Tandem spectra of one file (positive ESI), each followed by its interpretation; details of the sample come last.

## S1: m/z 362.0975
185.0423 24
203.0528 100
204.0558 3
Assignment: Candidate ion formulas, none certain: C14H17N3NaO7+ (score 0.11, explains 100%). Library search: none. Elutes at 0.3 min.

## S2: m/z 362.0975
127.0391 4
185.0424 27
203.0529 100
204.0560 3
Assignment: Candidate ion formulas, none certain: C14H17N3NaO7+ (score 0.19, explains 100%). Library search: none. Elutes at 0.3 min.

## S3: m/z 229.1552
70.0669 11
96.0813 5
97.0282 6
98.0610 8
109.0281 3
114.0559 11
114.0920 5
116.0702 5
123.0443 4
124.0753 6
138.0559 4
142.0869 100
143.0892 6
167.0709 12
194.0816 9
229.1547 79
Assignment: [M]+ of C11H21N2O3; best candidate, uncertain: Tmap, CC(C(=O)N1CCCC1C(=O)[O-])[N+](C)(C)C. Confidence 0.65. Elutes at 0.4 min.
Chance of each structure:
0.65 Tmap, CC(C(=O)N1CCCC1C(=O)[O-])[N+](C)(C)C as [M]+
0.03 C[N+](C)(C)CCC(=O)N1CCCC1C(=O)O as [M]+ (in silico)
0.32 none of these
Peaks:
m/z 96.0813 C6H10N+
m/z 97.0282 C5H5O2+
m/z 98.0610 C5H8NO+
m/z 114.0559 C5H8NO2+
m/z 114.0920 C6H12NO+
m/z 116.0702 C5H10NO2+
m/z 142.0869 C7H12NO2+ (C4H9NO lost)
m/z 229.1547 precursor

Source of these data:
Source given for the study: food metagenome
Instrument: maXis
Extract: ethanol-water (19:1)
Food category: food_source_plant
Material: Maple_syrup_100_maple
Setting: solid material, frozen
Method: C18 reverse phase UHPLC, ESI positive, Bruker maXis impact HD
Dataset: GFOP - Food - Beverage - Data set 1
